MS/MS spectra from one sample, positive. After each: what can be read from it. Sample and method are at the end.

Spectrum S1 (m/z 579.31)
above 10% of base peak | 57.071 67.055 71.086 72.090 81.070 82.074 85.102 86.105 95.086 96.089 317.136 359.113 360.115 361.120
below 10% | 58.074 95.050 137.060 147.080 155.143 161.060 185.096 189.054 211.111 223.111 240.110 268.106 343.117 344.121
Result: By mass alone: 155.143 C10H19O+, 95.086 C7H11+, 95.050 C6H7O+, 85.102 C6H13+, 81.070 C6H9+, 71.086 C5H11+. Observed at 397 s.

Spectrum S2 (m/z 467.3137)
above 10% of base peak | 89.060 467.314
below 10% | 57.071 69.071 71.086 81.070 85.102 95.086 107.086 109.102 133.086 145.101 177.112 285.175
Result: By mass alone: 133.086 C6H13O3+, 95.086 C7H11+, 89.060 C4H9O2+, 85.102 C6H13+, 81.070 C6H9+. Observed at 398 s.

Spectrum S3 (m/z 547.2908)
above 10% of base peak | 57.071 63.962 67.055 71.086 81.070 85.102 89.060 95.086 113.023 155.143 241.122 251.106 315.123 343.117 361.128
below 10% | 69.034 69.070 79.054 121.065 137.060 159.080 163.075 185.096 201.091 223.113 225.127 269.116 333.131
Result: By mass alone: 113.023 C5H5O3+, 95.086 C7H11+, 89.060 C4H9O2+, 85.102 C6H13+, 81.070 C6H9+, 71.086 C5H11+, 67.055 C5H7+. Observed at 401 s.

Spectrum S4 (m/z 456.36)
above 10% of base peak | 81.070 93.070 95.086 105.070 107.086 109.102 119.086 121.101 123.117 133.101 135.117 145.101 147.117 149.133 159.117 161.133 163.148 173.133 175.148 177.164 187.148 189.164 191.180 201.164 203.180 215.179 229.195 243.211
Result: By mass alone: 173.133 C13H17+, 163.148 C12H19+, 161.133 C12H17+, 159.117 C12H15+, 149.133 C11H17+, 147.117 C11H15+, 145.101 C11H13+, 135.117 C10H15+, 133.101 C10H13+, 123.117 C9H15+, 121.101 C9H13+, 119.086 C9H11+, 109.102 C8H13+, 107.086 C8H11+, 105.070 C8H9+, 95.086 C7H11+, 93.070 C7H9+, 81.070 C6H9+. Observed at 403 s.

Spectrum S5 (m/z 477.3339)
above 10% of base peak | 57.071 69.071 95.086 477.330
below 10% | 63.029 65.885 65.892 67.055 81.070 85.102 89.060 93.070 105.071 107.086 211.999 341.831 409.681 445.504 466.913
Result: By mass alone: 107.086 C8H11+, 105.071 C8H9+, 95.086 C7H11+, 93.070 C7H9+, 89.060 C4H9O2+, 85.102 C6H13+, 81.070 C6H9+, 67.055 C5H7+. Observed at 403 s.

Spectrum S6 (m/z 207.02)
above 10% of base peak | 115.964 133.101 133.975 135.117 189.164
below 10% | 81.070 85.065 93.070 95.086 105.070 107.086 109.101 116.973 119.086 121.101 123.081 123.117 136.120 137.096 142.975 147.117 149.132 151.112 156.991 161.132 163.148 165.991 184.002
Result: Unassigned. Observed at 404 s.

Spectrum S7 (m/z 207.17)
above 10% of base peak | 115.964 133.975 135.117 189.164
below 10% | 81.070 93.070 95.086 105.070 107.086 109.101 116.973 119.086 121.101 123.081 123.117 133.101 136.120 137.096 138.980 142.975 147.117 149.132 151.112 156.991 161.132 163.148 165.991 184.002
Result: Unassigned. Observed at 404 s.

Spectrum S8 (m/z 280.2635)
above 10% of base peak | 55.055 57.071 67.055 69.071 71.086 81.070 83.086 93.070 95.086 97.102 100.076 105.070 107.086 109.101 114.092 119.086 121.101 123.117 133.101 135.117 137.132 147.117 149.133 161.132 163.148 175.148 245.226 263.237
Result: By mass alone: 163.148 C12H19+, 149.133 C11H17+, 137.132 C10H17+, 135.117 C10H15+, 123.117 C9H15+, 121.101 C9H13+, 114.092 C6H12NO+, 109.101 C8H13+, 107.086 C8H11+, 100.076 C5H10NO+, 97.102 C7H13+, 95.086 C7H11+, 93.070 C7H9+, 83.086 C6H11+, 81.070 C6H9+, 71.086 C5H11+, 69.071 C5H9+, 67.055 C5H7+. Observed at 404 s.

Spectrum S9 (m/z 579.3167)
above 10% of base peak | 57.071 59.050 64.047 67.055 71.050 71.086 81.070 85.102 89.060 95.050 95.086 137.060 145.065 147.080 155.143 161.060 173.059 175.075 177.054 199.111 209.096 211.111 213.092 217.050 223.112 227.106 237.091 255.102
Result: By mass alone: 155.143 C10H19O+, 95.086 C7H11+, 95.050 C6H7O+, 89.060 C4H9O2+, 85.102 C6H13+, 81.070 C6H9+, 71.086 C5H11+, 71.050 C4H7O+, 67.055 C5H7+. Observed at 405 s.

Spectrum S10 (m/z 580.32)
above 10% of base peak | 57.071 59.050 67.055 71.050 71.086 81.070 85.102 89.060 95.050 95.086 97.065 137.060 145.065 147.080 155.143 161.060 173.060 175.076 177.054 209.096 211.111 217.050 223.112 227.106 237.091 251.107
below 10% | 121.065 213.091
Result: By mass alone: 155.143 C10H19O+, 121.065 C8H9O+, 97.065 C6H9O+, 95.086 C7H11+, 95.050 C6H7O+, 89.060 C4H9O2+, 85.102 C6H13+, 81.070 C6H9+, 71.086 C5H11+, 71.050 C4H7O+, 67.055 C5H7+. Observed at 405 s.

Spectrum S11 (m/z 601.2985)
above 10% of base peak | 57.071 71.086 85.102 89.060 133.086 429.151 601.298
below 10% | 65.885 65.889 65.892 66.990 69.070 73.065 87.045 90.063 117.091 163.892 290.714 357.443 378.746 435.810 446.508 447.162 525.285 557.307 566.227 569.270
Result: By mass alone: 133.086 C6H13O3+, 89.060 C4H9O2+, 87.045 C4H7O2+, 85.102 C6H13+, 73.065 C4H9O+, 71.086 C5H11+. Observed at 405 s.

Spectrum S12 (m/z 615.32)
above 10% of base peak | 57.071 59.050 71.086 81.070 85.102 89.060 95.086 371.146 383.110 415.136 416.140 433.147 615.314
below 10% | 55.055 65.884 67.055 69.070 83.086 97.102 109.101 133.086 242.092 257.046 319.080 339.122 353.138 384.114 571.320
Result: By mass alone: 109.101 C8H13+, 95.086 C7H11+, 89.060 C4H9O2+, 85.102 C6H13+, 81.070 C6H9+, 71.086 C5H11+. Observed at 406 s.

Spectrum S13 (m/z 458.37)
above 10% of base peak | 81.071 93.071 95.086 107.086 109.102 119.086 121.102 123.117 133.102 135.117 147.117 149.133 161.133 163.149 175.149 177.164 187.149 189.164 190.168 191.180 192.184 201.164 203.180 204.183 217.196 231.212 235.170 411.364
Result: Likely formula C30H48O3 ([M+H]+, ion C30H49O3+). What was isolated is the M+1 isotope of that ion. Confidence 0.76. Observed at 406 s.

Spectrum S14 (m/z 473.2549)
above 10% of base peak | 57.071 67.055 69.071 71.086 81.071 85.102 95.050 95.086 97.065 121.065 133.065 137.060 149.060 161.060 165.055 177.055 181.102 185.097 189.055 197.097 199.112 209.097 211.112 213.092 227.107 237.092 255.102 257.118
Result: By mass alone: 137.060 C8H9O2+, 121.065 C8H9O+, 97.065 C6H9O+, 95.086 C7H11+, 95.050 C6H7O+. Observed at 407 s.

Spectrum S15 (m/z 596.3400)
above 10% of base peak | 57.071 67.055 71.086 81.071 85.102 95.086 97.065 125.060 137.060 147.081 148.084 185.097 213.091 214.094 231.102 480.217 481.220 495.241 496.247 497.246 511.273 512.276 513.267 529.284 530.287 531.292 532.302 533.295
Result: By mass alone: 125.060 C7H9O2+, 97.065 C6H9O+, 95.086 C7H11+, 85.102 C6H13+. Observed at 408 s.

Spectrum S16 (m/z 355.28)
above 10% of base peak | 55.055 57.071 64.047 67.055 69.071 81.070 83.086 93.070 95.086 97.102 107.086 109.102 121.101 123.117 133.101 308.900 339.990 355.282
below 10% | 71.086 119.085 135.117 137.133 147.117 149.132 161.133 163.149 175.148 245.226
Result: By mass alone: 163.149 C12H19+, 149.132 C11H17+, 147.117 C11H15+, 137.133 C10H17+, 135.117 C10H15+, 133.101 C10H13+, 123.117 C9H15+, 121.101 C9H13+, 119.085 C9H11+, 109.102 C8H13+, 107.086 C8H11+, 97.102 C7H13+, 95.086 C7H11+, 93.070 C7H9+, 83.086 C6H11+, 81.070 C6H9+, 71.086 C5H11+, 69.071 C5H9+. Observed at 413 s.

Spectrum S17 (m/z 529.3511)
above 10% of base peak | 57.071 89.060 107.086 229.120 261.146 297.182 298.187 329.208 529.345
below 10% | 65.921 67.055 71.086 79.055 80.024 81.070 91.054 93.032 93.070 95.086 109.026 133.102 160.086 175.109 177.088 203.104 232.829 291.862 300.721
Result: By mass alone: 133.102 C10H13+, 107.086 C8H11+, 95.086 C7H11+, 93.070 C7H9+, 91.054 C7H7+, 89.060 C4H9O2+, 81.070 C6H9+, 80.024 C3H2N3+, 79.055 C6H7+. Observed at 414 s.

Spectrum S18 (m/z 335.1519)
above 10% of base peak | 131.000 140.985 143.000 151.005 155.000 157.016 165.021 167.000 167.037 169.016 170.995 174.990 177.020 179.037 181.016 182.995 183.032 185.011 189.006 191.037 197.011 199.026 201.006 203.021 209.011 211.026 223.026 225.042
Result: Likely nickel adduct ion: NiC16H27N3O+. Confidence 0.84. Observed at 414 s.

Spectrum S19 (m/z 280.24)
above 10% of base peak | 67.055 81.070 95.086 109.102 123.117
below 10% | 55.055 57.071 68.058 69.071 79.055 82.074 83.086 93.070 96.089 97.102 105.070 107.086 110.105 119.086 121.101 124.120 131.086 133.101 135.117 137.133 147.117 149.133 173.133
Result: By mass alone: 137.133 C10H17+, 135.117 C10H15+, 123.117 C9H15+, 121.101 C9H13+, 109.102 C8H13+, 107.086 C8H11+, 95.086 C7H11+, 93.070 C7H9+, 83.086 C6H11+, 81.070 C6H9+, 79.055 C6H7+, 69.071 C5H9+, 67.055 C5H7+. Observed at 414 s.

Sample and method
Source: Euphorbiaceae
MS platform: Q-Exactive Plus
Preparation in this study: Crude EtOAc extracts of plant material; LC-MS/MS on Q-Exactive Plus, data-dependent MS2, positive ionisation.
Setting: New Caledonia
Material: plant crude extract
Method: Q-Exactive Plus, ddMS2, positive mode
Extract: ethyl acetate
Data set: New Caledonian Euphorbiaceae part2
Accession: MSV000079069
